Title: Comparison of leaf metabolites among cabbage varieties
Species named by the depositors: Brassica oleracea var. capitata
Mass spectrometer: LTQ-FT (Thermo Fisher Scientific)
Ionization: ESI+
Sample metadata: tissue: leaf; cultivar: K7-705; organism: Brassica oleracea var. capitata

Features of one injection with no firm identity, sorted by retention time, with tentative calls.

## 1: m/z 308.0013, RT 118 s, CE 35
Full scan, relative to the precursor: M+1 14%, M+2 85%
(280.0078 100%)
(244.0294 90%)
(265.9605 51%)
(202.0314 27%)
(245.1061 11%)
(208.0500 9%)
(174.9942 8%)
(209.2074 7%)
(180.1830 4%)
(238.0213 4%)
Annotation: Likely inorganic or metal-containing ion. This scan alone may not settle the call. Confidence 0.78.

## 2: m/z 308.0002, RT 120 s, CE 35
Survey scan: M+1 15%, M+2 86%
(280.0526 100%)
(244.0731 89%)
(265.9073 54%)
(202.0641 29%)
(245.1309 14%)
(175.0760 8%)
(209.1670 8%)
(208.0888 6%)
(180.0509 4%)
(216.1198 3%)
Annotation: Likely inorganic or metal-containing ion. This scan alone may not settle the call. Confidence 0.78.

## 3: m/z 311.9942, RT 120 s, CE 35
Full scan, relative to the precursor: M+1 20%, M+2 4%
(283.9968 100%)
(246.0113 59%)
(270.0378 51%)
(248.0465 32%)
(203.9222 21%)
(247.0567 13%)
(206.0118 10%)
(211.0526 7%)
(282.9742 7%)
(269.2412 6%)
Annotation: Likely inorganic or metal-containing ion. This scan alone may not settle the call. Confidence 0.78.

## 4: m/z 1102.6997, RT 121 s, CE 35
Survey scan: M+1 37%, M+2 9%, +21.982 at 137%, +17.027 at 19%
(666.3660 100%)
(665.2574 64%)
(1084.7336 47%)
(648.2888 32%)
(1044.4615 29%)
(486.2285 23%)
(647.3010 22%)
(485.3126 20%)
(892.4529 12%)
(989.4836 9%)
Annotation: [M+H]+ of C60H92N8O11; a weak lead is Aureobasidin A, CCC(C)C1NC(=O)C2CCCN2C(=O)C(Cc2ccccc2)N(C)C(=O)C(Cc2ccccc2)NC(=O)C(C(C)C)N(C)C(=O)C(C(C)CC)OC(=O)C(C(C)(C)O)N(C)C(=O)C(CC(C)C)NC(=O)C(C(C)C)N(C)C1=O or something close to it. What was isolated is the M+1 isotope of that ion. Confidence 0.51.

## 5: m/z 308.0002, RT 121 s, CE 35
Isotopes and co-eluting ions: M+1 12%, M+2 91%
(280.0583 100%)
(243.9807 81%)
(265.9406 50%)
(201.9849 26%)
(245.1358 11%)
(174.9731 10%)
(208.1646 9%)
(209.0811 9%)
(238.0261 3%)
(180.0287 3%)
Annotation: Likely inorganic or metal-containing ion. This scan alone may not settle the call. Confidence 0.78.

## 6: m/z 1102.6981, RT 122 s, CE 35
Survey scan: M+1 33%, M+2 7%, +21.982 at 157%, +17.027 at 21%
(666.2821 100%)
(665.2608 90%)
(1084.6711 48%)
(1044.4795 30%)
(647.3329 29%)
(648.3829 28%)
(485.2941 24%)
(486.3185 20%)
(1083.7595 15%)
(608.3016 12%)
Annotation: [M+H]+ of C60H92N8O11; a weak lead is Aureobasidin A, CCC(C)C1NC(=O)C2CCCN2C(=O)C(Cc2ccccc2)N(C)C(=O)C(Cc2ccccc2)NC(=O)C(C(C)C)N(C)C(=O)C(C(C)CC)OC(=O)C(C(C)(C)O)N(C)C(=O)C(CC(C)C)NC(=O)C(C(C)C)N(C)C1=O or something close to it. What was isolated is the M+1 isotope of that ion. Confidence 0.52.

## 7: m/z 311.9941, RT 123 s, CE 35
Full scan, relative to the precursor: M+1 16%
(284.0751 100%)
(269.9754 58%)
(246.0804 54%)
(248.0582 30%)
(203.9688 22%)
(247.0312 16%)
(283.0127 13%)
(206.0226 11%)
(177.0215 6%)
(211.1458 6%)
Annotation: Likely inorganic or metal-containing ion. This scan alone may not settle the call. Confidence 0.78.

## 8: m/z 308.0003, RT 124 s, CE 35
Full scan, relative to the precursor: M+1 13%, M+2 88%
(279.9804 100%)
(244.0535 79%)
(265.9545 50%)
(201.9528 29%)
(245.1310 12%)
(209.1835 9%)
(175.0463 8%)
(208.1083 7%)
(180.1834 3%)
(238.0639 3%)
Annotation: Likely inorganic or metal-containing ion. This scan alone may not settle the call. Confidence 0.78.
